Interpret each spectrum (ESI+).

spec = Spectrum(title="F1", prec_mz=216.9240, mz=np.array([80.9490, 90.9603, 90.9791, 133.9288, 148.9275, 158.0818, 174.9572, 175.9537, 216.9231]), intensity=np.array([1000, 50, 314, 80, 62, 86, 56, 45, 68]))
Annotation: Likely salt cluster ion: C2H2O4ClNa4+. A better scan would help confirm this. tR 802 s.

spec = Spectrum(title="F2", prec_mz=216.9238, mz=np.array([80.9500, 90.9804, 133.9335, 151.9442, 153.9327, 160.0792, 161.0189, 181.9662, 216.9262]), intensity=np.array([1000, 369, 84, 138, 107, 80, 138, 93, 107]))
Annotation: Likely salt cluster ion: C2O2ClF3Na3+. tR 804 s.

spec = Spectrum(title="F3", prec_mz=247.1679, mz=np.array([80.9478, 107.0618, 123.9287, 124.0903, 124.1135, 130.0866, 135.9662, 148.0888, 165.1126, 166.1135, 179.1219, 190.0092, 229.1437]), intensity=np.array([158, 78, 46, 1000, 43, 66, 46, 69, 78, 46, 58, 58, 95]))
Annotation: Tentative composition C16H23O2+. A better scan would help confirm this. Some main peaks are unassigned, so the spectrum may be mixed. tR 805 s.

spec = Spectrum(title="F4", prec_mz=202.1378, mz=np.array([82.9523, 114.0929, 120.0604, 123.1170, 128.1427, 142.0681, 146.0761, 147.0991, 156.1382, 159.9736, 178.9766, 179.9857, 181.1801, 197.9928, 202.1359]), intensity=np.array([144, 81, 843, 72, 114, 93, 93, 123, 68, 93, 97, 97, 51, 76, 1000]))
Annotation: Neutral losses: C4H8 to 146.0761. No formula scored well. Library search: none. tR 809 s.

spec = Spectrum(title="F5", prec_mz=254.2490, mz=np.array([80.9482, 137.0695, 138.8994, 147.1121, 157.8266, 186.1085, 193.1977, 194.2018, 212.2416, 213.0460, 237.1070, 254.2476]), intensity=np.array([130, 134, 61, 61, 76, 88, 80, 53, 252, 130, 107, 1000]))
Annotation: Tentative composition C16H32NO+. A better scan would help confirm this. tR 810 s.

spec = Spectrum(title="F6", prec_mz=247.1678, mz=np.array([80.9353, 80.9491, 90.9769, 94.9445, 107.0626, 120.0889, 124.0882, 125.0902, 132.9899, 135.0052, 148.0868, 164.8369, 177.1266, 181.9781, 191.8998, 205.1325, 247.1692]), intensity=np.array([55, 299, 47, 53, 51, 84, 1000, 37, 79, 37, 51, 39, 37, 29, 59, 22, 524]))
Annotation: The ion at 124.0882 would be the monomer if this is a proton-bound dimer. Ranked ion formulas (unconfirmed): C16H23O2+ (31% of fragment height). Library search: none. tR 811 s.

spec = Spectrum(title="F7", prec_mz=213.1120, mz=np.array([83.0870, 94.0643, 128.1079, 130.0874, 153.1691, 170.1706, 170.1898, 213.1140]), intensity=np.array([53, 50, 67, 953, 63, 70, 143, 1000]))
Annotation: No formula scored well. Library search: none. tR 811 s.

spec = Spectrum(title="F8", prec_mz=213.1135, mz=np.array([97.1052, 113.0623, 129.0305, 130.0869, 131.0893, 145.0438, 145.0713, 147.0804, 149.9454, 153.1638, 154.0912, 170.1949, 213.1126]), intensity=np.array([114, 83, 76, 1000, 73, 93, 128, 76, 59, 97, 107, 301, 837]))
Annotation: No formula scored well. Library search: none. tR 816 s.

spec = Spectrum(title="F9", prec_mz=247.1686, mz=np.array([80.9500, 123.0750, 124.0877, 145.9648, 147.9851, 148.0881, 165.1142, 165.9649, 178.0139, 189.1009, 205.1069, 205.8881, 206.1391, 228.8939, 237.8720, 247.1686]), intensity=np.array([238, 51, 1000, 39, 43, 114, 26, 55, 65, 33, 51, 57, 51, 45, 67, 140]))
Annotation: Tentative composition C16H23O2+. A better scan would help confirm this. tR 817 s.
Annotated peaks: m/z 247.1686 C16H23O2+ (precursor); m/z 148.0881 C10H12O+•

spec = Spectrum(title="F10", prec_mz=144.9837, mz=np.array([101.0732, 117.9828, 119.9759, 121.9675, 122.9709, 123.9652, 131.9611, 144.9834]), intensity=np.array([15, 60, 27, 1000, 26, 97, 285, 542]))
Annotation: Tentative composition C5H2N2NaS+. This spectrum alone may not be enough to confirm it. Some main peaks are unassigned, so the spectrum may be mixed. tR 824 s.

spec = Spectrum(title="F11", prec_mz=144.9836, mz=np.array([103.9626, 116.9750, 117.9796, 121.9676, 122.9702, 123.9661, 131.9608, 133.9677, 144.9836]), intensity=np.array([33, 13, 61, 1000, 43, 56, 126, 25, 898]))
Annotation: Tentative composition C5H2N2NaS+. This spectrum alone may not be enough to confirm it. Some main peaks are unassigned, so the spectrum may be mixed. tR 825 s.

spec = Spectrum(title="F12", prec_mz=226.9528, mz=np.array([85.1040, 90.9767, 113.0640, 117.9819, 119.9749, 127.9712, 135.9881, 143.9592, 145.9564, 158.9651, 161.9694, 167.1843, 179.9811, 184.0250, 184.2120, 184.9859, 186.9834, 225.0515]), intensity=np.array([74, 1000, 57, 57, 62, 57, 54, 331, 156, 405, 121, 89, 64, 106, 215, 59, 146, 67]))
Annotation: Likely inorganic or metal-containing ion. A better scan would help confirm this. tR 827 s.

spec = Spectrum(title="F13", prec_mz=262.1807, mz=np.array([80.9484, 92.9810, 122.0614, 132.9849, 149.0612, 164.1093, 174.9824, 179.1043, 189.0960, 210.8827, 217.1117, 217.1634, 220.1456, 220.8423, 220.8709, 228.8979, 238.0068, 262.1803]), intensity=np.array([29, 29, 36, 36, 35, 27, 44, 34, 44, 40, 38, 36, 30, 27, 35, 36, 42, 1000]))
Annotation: Tentative composition C16H24NO2+. A better scan would help confirm this. tR 828 s.

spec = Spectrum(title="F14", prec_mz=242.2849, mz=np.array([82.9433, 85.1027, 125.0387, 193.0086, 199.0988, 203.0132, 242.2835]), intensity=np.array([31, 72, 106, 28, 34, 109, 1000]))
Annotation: Tentative composition C16H36N+. tR 828 s.

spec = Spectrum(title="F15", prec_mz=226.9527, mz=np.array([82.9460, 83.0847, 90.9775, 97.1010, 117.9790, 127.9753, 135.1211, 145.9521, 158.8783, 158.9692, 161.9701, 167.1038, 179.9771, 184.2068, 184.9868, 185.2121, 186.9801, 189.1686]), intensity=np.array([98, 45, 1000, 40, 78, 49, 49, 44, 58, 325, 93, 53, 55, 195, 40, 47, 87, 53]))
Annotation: Likely inorganic or metal-containing ion. A better scan would help confirm this. tR 828 s.

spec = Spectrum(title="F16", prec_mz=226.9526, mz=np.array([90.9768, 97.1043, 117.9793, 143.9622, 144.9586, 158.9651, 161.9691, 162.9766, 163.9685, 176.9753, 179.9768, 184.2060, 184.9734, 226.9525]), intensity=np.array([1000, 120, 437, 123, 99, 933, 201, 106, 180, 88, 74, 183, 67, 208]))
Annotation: Likely inorganic or metal-containing ion. tR 831 s.

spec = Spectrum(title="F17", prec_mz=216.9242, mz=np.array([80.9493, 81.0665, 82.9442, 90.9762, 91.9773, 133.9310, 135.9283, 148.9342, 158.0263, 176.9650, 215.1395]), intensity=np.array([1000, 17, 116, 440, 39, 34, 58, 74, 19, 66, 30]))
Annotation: Likely salt cluster ion: C2O2ClF3Na3+. tR 835 s.

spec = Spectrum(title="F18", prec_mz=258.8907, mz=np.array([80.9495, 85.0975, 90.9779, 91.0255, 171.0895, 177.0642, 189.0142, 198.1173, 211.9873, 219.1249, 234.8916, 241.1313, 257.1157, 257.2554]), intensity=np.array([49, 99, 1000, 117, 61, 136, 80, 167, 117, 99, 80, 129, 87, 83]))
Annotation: Likely salt cluster ion: CH5O4Cl2Na3K+. A better scan would help confirm this. tR 836 s.

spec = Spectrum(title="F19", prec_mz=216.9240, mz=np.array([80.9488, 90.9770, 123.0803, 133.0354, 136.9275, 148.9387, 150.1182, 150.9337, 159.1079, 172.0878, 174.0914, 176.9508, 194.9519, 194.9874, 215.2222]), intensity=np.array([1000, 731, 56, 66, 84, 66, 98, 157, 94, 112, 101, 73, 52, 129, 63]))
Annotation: Likely salt cluster ion: C2O2ClF3Na3+. tR 837 s.

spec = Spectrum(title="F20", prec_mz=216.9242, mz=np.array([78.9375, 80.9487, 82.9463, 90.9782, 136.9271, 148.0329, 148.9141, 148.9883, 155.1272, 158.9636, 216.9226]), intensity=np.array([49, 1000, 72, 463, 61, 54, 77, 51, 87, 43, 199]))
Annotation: Likely salt cluster ion: C2O2ClF3Na3+. tR 838 s.

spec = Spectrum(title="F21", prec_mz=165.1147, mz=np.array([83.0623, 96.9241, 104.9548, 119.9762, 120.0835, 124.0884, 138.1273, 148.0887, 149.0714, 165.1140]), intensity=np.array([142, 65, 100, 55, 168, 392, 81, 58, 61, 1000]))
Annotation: Neutral losses: NH3 to 148.0887. No formula scored well. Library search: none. tR 839 s.

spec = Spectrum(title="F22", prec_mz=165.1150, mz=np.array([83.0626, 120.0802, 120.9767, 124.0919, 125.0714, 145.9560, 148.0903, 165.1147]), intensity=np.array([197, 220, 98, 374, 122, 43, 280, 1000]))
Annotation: The ion at 83.0626 would be the monomer if this is a proton-bound dimer. No formula scored well. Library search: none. tR 847 s.

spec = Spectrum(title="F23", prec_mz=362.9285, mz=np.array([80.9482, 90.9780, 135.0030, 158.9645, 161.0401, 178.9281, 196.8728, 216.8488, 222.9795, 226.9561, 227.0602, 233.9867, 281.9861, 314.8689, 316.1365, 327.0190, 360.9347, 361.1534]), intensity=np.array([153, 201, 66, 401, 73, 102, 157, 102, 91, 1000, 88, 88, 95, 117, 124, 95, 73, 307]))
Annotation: Likely inorganic or metal-containing ion. A better scan would help confirm this. tR 852 s.

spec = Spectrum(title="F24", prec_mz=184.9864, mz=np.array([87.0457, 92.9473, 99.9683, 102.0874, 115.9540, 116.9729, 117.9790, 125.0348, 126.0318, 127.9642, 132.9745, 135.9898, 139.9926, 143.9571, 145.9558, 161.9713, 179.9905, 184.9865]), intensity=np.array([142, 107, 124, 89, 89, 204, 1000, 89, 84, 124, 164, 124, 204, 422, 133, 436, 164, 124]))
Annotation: Likely inorganic or metal-containing ion. tR 853 s.

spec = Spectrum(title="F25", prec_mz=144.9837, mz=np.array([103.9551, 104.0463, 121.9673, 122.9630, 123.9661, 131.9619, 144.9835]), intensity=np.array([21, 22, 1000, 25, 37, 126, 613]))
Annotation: Tentative composition C5H2N2NaS+. This spectrum alone may not be enough to confirm it. Some main peaks are unassigned, so the spectrum may be mixed. tR 854 s.

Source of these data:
Acquired on: maXis
Run type: blank
Dataset: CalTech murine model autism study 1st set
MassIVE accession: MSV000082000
